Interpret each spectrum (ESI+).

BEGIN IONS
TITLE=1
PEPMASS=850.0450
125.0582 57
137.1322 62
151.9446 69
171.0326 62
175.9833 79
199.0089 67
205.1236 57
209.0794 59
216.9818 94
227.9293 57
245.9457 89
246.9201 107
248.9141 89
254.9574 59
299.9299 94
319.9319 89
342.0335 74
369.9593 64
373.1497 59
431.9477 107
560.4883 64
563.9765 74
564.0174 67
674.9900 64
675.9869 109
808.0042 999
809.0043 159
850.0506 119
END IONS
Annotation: By mass alone: 137.1322 C10H17+. Observed at 479 s.

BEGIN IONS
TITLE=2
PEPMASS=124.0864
83.0596 21 C4H7N2+
108.0287 18
124.0866 999 precursor
END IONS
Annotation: Ion formula C6H10N3+; adduct and structure open. A better scan would help confirm this. (p = 0.96). Observed at 507 s.

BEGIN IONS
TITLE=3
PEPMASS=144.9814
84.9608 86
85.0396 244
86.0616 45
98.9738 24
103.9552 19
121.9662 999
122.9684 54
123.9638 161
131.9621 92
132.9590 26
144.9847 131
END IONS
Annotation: Reads as inorganic or metal-containing ion. (p = 0.80). Observed at 599 s.

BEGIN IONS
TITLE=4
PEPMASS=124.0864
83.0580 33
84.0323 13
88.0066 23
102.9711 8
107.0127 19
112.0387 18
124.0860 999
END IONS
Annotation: Ion formula C6H10N3+; adduct and structure open. A better scan would help confirm this. Observed at 531 s.

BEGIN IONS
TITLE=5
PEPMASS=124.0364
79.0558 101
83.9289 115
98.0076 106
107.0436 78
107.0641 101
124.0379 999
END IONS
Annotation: Ion formula probably C4H7NNaO2+. A better scan would help confirm this. Observed at 475 s.

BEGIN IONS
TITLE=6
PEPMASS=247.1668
83.0596 83 C4H7N2+
124.0865 999 C6H10N3+
125.0855 265
148.0876 86 C8H10N3+
180.9258 48
195.1016 74
206.1361 59
207.1309 68
247.1640 190 precursor
END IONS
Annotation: Ion formula probably C12H19N6+. (p = 0.74). Observed at 599 s.

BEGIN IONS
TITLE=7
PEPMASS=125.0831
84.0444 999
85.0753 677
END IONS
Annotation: Ion formula probably C5H9N4+. A better scan would help confirm this. Observed at 597 s.

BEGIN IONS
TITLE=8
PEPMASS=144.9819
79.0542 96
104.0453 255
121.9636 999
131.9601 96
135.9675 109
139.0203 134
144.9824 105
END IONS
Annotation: Ion formula probably C2H7ClO3P+. A better scan would help confirm this. Some main peaks are unassigned, so the spectrum may be mixed. Observed at 535 s.

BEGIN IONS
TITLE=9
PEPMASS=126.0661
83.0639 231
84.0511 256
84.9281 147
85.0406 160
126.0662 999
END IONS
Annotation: Ion formula C5H8N3O+; adduct and structure open. Observed at 595 s.

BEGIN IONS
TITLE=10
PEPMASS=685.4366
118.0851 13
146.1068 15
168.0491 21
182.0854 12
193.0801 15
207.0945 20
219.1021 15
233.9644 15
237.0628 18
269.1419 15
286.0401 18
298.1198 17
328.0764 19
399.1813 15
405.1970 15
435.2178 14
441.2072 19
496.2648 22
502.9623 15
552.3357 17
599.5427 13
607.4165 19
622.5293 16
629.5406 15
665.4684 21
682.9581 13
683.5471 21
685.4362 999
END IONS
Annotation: Ion formula C42H63NaO4P+; adduct and structure open. Another ion of the same compound would help confirm this. Observed at 593 s.

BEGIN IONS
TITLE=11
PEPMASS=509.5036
116.9864 53
121.1045 79
126.0686 51
137.0582 51
193.1212 72 C12H17O2+
221.0647 81
226.2141 162
243.2420 67 C14H31N2O+
253.2605 400
253.8770 54
254.2467 859 C16H32NO+
255.2554 165
271.2725 706 C16H35N2O+
272.2755 147
281.2941 202 C18H37N2+
282.2790 844 C18H36NO+
283.2858 174
299.3068 730 C18H39N2O+
300.3080 132
301.3087 77
310.3079 67 C20H40NO+
313.3271 88
327.3198 51
327.3421 51
423.8506 63
435.3238 65
507.2397 53
509.5059 999 precursor
END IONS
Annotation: [M+H]+ of C32H64N2O2; probably N-[2-(tetradecanoylamino)ethyl]hexadecanamide, CCCCCCCCCCCCCCCC(=O)NCCNC(=O)CCCCCCCCCCCCC or a near isomer. Likely class: Fatty Acyls. (p = 0.74). Observed at 558 s.
Candidates for C32H64N2O2 [M+H]+, with the chance of each: N-[2-(tetradecanoylamino)ethyl]hexadecanamide, CCCCCCCCCCCCCCCC(=O)NCCNC(=O)CCCCCCCCCCCCC, p=0.74; other, p=0.26

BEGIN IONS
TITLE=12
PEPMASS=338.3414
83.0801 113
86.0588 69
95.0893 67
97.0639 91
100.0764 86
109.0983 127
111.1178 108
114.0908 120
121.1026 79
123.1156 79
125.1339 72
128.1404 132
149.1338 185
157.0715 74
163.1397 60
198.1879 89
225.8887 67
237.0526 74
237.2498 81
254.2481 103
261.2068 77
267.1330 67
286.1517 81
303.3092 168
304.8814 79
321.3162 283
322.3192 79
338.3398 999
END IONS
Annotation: Probably FA 22:1 amide, C22H43NO, as [M+H]+. Observed at 469 s.

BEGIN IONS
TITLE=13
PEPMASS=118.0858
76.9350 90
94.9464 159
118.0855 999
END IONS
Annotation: Ion formula probably C5H12NO2+. A better scan would help confirm this. Observed at 489 s.

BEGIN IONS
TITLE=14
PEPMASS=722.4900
147.1142 17
251.0479 40
252.0517 17
307.1104 18
327.0785 184
328.0839 10
363.1759 13
383.1404 129
384.1417 27
439.2037 183 C26H32O4P+
440.2039 39
495.2665 359 C30H40O4P+
496.2718 100
497.2733 19
551.3253 108 C34H48O4P+
552.3295 41
607.3902 293 C38H56O4P+
608.3963 116
609.3904 32
663.4531 999 C42H64O4P+
664.4575 467
665.4584 84
666.4656 17
685.4343 397
686.4321 90
703.4468 11
END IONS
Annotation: Ion formula probably C44H69NO5P+. (p = 0.58). Observed at 593 s.

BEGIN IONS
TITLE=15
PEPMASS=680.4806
101.0792 61
133.0975 47
148.1226 53
151.1127 50 C10H15O+
153.0673 68 C5H14O3P+
229.1346 56
244.9233 68
251.0395 91
251.0784 50
279.1216 50
326.9822 52
327.0788 420
328.0848 97
369.1892 49
383.1442 424
384.1489 61
439.2043 700 C26H32O4P+
440.2106 162
495.2674 883 C30H40O4P+
496.2750 205 C30H41O4P+•
544.4526 47 C38H58NO+
547.5156 47
551.3327 131
607.3918 420 C38H56O4P+
608.3894 115 C37H55NO4P+
663.4551 999 C42H64O4P+
664.4551 381
665.4485 161
END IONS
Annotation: Likely Tris(2,4-di-tert-butylphenyl)phosphate, CC(C)(C)c1ccc(OP(=O)(Oc2ccc(C(C)(C)C)cc2C(C)(C)C)Oc2ccc(C(C)(C)C)cc2C(C)(C)C)c(C(C)(C)C)c1 (C42H63O4P, [M+NH4]+). Likely class: Organic phosphoric acids and derivatives. (p = 0.82). Observed at 595 s.
Candidates for C42H63O4P [M+NH4]+, with the chance of each: Tris(2,4-di-tert-butylphenyl)phosphate, CC(C)(C)c1ccc(OP(=O)(Oc2ccc(C(C)(C)C)cc2C(C)(C)C)Oc2ccc(C(C)(C)C)cc2C(C)(C)C)c(C(C)(C)C)c1, p=0.82; other, p=0.18

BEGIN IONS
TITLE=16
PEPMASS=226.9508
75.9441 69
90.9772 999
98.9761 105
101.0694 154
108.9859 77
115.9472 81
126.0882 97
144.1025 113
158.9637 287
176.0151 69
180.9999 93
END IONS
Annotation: Likely salt cluster ion: C3HO4F3Na3+. A better scan would help confirm this. (p = 0.95). Observed at 601 s.

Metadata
Run details: blank or medium control
